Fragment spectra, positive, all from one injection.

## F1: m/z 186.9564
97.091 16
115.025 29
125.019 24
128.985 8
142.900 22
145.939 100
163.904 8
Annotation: Likely inorganic or metal-containing ion. This scan alone may not settle the call. Elutes at 0.9 min. Collision energy 35.

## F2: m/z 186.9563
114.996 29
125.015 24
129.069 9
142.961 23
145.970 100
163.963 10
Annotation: Likely inorganic or metal-containing ion. This scan alone may not settle the call. Elutes at 1.0 min. Collision energy 35.

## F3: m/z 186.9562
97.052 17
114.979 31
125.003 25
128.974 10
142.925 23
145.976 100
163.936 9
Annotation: Likely inorganic or metal-containing ion. Elutes at 0.7 min. Collision energy 35.

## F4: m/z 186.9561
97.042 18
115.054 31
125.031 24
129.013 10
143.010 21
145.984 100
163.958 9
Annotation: Likely inorganic or metal-containing ion. This scan alone may not settle the call. Elutes at 0.9 min. Collision energy 35.

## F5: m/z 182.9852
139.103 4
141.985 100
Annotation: Likely inorganic or metal-containing ion. This scan alone may not settle the call. Elutes at 1.0 min. Collision energy 35.

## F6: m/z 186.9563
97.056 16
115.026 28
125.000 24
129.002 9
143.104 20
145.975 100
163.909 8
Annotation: Likely inorganic or metal-containing ion. This scan alone may not settle the call. Elutes at 0.6 min. Collision energy 35.

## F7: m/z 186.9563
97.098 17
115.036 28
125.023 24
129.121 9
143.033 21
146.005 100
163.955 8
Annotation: Likely inorganic or metal-containing ion. This scan alone may not settle the call. Elutes at 0.1 min. Collision energy 35.

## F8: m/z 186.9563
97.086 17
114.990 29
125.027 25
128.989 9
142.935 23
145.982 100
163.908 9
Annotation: Likely inorganic or metal-containing ion. This scan alone may not settle the call. Elutes at 0.7 min. Collision energy 35.

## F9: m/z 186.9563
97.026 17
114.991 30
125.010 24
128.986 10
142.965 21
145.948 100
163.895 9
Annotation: Likely inorganic or metal-containing ion. This scan alone may not settle the call. Elutes at 0.6 min. Collision energy 35.

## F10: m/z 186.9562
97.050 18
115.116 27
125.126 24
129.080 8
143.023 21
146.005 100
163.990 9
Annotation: Likely inorganic or metal-containing ion. This scan alone may not settle the call. Elutes at 0.0 min. Collision energy 35.

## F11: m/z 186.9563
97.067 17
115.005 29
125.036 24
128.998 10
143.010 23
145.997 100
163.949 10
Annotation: Likely inorganic or metal-containing ion. This scan alone may not settle the call. Elutes at 0.1 min. Collision energy 35.

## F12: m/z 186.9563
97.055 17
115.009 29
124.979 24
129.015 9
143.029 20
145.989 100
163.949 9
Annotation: Likely inorganic or metal-containing ion. This scan alone may not settle the call. Elutes at 0.7 min. Collision energy 35.

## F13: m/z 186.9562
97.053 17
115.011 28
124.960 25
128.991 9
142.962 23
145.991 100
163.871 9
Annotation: Likely inorganic or metal-containing ion. This scan alone may not settle the call. Elutes at 0.6 min. Collision energy 35.

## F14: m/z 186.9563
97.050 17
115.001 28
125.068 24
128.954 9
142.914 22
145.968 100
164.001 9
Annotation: Likely inorganic or metal-containing ion. This scan alone may not settle the call. Elutes at 0.1 min. Collision energy 35.

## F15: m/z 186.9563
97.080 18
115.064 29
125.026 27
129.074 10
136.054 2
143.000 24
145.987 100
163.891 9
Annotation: Likely inorganic or metal-containing ion. This scan alone may not settle the call. Elutes at 0.9 min. Collision energy 35.

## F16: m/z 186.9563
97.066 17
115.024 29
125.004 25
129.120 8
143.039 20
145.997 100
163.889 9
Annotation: Likely inorganic or metal-containing ion. This scan alone may not settle the call. Elutes at 0.8 min. Collision energy 35.

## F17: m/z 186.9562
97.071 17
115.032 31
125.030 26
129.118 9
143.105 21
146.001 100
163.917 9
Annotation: Likely inorganic or metal-containing ion. This scan alone may not settle the call. Elutes at 1.0 min. Collision energy 35.

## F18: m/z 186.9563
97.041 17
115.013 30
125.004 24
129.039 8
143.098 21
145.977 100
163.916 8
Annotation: Likely inorganic or metal-containing ion. This scan alone may not settle the call. Elutes at 0.8 min. Collision energy 35.

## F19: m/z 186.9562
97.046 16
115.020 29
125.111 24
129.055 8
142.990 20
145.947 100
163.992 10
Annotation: Likely inorganic or metal-containing ion. This scan alone may not settle the call. Elutes at 0.8 min. Collision energy 35.

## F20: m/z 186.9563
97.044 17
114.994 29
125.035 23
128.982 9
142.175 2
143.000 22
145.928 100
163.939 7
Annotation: Likely inorganic or metal-containing ion. This scan alone may not settle the call. Elutes at 0.2 min. Collision energy 35.

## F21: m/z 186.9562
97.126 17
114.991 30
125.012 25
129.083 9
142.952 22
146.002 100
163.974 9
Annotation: Likely inorganic or metal-containing ion. This scan alone may not settle the call. Elutes at 0.2 min. Collision energy 35.

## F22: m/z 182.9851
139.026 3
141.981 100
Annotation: Likely inorganic or metal-containing ion. This scan alone may not settle the call. Elutes at 0.8 min. Collision energy 35.

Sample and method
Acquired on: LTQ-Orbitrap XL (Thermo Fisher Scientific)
Sample: blank injection
Project: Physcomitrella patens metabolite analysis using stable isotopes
